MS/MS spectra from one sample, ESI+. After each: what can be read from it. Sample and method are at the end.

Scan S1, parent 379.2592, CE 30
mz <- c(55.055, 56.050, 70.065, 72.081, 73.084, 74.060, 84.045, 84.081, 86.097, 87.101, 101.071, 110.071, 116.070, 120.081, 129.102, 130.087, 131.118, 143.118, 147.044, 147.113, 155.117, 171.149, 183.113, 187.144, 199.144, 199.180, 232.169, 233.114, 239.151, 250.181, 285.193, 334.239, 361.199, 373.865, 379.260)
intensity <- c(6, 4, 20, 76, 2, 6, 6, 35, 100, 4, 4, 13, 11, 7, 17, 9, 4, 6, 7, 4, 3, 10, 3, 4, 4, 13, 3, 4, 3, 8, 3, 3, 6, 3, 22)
Ion formula probably C21H35N2O4+. (p = 0.78) The spectrum may be mixed. RT 7.4 min.
Peak assignments: 379.260 precursor; 250.181 C15H24NO2+ (loss of C6H11NO2); 199.180 C11H23N2O+ (loss of C10H12O3); 199.144 C10H19N2O2+ (loss of C11H16O2); 171.149 C9H19N2O+; 147.113 C6H15N2O2+; 147.044 C9H7O2+; 143.118 C7H15N2O+; 130.087 C6H12NO2+; 129.102 C6H13N2O+; 120.081 C8H10N+; 116.070 C5H10NO2+; 86.097 C5H12N+; 84.081 C5H10N+; 84.045 C4H6NO+; 74.060 C3H8NO+; 72.081 C4H10N+; 70.065 C4H8N+; 56.050 C3H6N+; 55.055 C4H7+

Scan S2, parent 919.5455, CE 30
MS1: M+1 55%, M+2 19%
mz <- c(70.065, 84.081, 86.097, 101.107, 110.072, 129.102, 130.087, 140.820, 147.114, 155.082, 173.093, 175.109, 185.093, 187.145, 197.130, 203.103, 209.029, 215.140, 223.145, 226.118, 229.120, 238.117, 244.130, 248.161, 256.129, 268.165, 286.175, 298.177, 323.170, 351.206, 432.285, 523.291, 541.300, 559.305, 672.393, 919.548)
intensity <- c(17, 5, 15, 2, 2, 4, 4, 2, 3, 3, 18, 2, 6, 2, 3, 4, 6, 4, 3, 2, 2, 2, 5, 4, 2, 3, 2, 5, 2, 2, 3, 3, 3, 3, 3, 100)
C40H75N10O14+; most likely C20H37N5O7 as [2M+H]+. No structure assigned. This ion alone may not settle the call. (p = 0.81). RT 7.4 min.
Peak assignments: 919.548 precursor; 559.305 C19H43N8O11+; 523.291 C28H43O9+; 351.206 C22H27N2O2+; 286.175 C11H22N6O3+•; 268.165 C13H22N3O3+; 256.129 C11H18N3O4+; 248.161 C10H22N3O4+; 229.120 C11H13N6+; 226.118 C10H16N3O3+; 223.145 C12H19N2O2+; 203.103 C8H15N2O4+; 187.145 C9H19N2O2+; 185.093 C8H13N2O3+; 173.093 C7H13N2O3+; 155.082 C7H11N2O2+; 147.114 C6H15N2O2+; 130.087 C6H12NO2+; 129.102 C6H13N2O+; 110.072 C5H8N3+; 101.107 C5H13N2+; 86.097 C5H12N+; 84.081 C5H10N+; 70.065 C4H8N+

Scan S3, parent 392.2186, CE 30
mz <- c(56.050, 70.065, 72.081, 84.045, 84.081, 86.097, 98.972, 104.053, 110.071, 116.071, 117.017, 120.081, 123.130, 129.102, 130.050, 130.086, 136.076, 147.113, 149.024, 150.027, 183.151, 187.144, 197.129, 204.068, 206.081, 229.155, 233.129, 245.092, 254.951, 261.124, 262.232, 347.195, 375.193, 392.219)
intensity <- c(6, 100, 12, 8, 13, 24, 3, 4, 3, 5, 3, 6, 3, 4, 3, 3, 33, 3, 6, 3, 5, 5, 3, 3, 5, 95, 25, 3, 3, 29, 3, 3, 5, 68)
Tentatively Tyr-Pro-Ile, CCC(C)C(NC(=O)C1CCCN1C(=O)C(N)Cc1ccc(O)cc1)C(=O)O or a related isomer (C20H29N3O5, [M+H]+). (p = 0.52). RT 7.3 min.
Structure candidates for C20H29N3O5 [M+H]+, most likely first: Tyr-Pro-Ile, CCC(C)C(NC(=O)C1CCCN1C(=O)C(N)Cc1ccc(O)cc1)C(=O)O 0.18; Tyr-Pro-Leu, CC(C)CC(NC(=O)C1CCCN1C(=O)C(N)Cc1ccc(O)cc1)C(=O)O 0.18; something else 0.64
Peak assignments: 392.219 precursor; 261.124 C14H17N2O3+ (loss of C6H13NO2); 233.129 C13H17N2O2+ (loss of C7H13NO3); 229.155 C11H21N2O3+ (loss of C9H9NO2); 206.081 C11H12NO3+ (loss of C9H18N2O2); 187.144 C9H19N2O2+; 149.024 C8H5O3+; 136.076 C8H10NO+; 120.081 C8H10N+; 116.071 C5H10NO2+; 86.097 C5H12N+; 84.081 C5H10N+; 84.045 C4H6NO+; 72.081 C4H10N+; 70.065 C4H8N+; 56.050 C3H6N+

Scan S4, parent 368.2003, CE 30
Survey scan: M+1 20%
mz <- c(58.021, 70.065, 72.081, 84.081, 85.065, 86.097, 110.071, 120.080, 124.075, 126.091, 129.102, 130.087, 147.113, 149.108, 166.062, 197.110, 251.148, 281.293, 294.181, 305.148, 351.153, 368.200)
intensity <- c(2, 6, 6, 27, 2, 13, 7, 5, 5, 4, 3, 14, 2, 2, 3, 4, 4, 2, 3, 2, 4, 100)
Ion formula probably C18H28N3O5+. What was isolated is the M+2 isotope of that ion. (p = 0.68). RT 7.3 min.

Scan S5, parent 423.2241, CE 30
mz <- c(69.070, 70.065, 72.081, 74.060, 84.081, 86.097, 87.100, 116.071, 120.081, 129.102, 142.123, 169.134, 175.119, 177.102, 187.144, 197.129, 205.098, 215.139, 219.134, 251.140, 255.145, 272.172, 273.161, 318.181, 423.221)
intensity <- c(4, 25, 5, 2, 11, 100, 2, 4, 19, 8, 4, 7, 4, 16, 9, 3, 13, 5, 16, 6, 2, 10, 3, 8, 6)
C20H31N4O6+; most likely C20H30N4O6 as [M+H]+. No structure assigned. (p = 0.86) The spectrum may be mixed. RT 7.4 min.
Peak assignments: 423.221 precursor; 318.181 C17H24N3O3+ (loss of C3H7NO3); 251.140 C13H19N2O3+ (loss of C7H12N2O3); 219.134 C9H19N2O4+; 215.139 C10H19N2O3+; 205.098 C11H13N2O2+; 187.144 C9H19N2O2+; 177.102 C10H13N2O+; 169.134 C9H17N2O+; 142.123 C8H16NO+; 129.102 C6H13N2O+; 120.081 C8H10N+; 86.097 C5H12N+; 84.081 C5H10N+; 72.081 C4H10N+; 70.065 C4H8N+; 69.070 C5H9+

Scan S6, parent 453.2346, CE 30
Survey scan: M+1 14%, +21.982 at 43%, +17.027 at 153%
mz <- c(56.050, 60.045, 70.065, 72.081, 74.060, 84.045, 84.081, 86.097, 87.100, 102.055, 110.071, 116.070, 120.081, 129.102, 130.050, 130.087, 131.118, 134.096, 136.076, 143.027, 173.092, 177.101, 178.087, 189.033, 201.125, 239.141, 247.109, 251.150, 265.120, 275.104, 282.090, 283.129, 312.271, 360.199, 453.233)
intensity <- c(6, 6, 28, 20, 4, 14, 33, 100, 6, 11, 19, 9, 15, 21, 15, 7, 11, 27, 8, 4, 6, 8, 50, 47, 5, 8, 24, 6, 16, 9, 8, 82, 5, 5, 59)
By mass alone: 173.092 C7H13N2O3+, 136.076 C8H10NO+, 134.096 C9H12N+, 131.118 C6H15N2O+, 130.087 C6H12NO2+, 130.050 C5H8NO3+, 129.102 C6H13N2O+, 120.081 C8H10N+, 116.070 C5H10NO2+, 110.071 C5H8N3+, 102.055 C4H8NO2+, 86.097 C5H12N+, 84.081 C5H10N+, 84.045 C4H6NO+, 72.081 C4H10N+, 70.065 C4H8N+, 60.045 C2H6NO+, 56.050 C3H6N+. Possible markers: 110.071 (histidine immonium), 86.097 (leucine or isoleucine immonium), 84.081 (lysine or pipecolate immonium). Tentative formulas, best first: C21H33N4O7+, score 0.35. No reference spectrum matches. RT 7.4 min.

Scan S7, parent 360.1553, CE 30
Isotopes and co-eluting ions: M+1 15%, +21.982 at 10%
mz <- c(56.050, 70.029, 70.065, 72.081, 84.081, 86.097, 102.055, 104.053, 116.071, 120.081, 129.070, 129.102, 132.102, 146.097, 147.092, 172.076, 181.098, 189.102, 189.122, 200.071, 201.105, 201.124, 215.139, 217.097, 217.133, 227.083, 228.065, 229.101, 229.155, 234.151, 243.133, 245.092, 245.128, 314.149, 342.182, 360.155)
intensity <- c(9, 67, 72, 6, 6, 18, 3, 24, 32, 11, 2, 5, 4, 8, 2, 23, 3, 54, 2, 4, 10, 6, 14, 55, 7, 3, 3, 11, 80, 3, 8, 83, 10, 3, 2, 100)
Ion formula probably C18H22N3O5+. This spectrum alone may not be enough to confirm it. (p = 0.54). RT 7.4 min.
Peak assignments: 360.155 precursor; 245.092 C13H13N2O3+ (loss of C5H9NO2); 217.133 C13H17N2O+ (loss of C5H5NO4); 217.097 C12H13N2O2+ (loss of C6H9NO3); 201.124 C9H17N2O3+ (loss of C9H5NO2); 200.071 C12H10NO2+ (loss of C6H12N2O3); 189.102 C11H13N2O+ (loss of C7H9NO4); 172.076 C11H10NO+ (loss of C7H12N2O4); 146.097 C10H12N+; 132.102 C6H14NO2+; 129.102 C6H13N2O+; 120.081 C8H10N+; 116.071 C5H10NO2+; 86.097 C5H12N+; 84.081 C5H10N+; 72.081 C4H10N+; 70.065 C4H8N+; 70.029 C3H4NO+; 56.050 C3H6N+

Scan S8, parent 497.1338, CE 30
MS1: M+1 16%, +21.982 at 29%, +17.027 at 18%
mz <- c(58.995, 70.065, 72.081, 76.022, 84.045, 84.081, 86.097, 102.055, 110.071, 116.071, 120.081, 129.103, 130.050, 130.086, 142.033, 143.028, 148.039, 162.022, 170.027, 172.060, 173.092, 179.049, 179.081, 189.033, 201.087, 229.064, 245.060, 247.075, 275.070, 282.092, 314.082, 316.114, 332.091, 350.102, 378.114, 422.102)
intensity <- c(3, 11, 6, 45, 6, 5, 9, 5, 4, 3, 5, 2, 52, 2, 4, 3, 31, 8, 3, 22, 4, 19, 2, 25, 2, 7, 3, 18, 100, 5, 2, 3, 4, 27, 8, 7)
C20H25N4O9S+; most likely C20H24N4O9S as [M+H]+. No structure assigned. (p = 0.81). RT 7.4 min.
Structure candidates for C20H24N4O9S [M+H]+, most likely first: CC(=O)NC(CCC(=O)NC(CSC(=O)c1ccccc1NC=O)C(=O)NCC(=O)O)C(=O)O (in silico) 0.17; something else 0.83
Peak assignments: 422.102 C18H20N3O7S+ (loss of C2H5NO2); 350.102 C12H20N3O7S+ (loss of C8H5NO2); 332.091 C12H18N3O6S+ (loss of C8H7NO3); 282.092 C12H16N3O3S+; 275.070 C10H15N2O5S+; 229.064 C9H13N2O3S+; 172.060 C7H10NO4+; 162.022 C5H8NO3S+; 148.039 C8H6NO2+; 130.050 C5H8NO3+; 120.081 C8H10N+; 110.071 C5H8N3+; 102.055 C4H8NO2+; 86.097 C5H12N+; 84.081 C5H10N+; 84.045 C4H6NO+; 76.022 C2H6NS+; 72.081 C4H10N+; 70.065 C4H8N+

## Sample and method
Acquired on: Thermo Q Exactive Orbitrap
Study design: Mouse intestinal contents were profiled by untargeted metabolomics to see how enterotoxigenic Bacteroides fragilis and its toxin BFT change the gut metabolome.
Run type: pooled QC
This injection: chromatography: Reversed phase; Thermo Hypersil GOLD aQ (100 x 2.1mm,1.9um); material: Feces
Study: An anaerobic pathogen operates oxidative metabolism to colonize the inflamed intestine
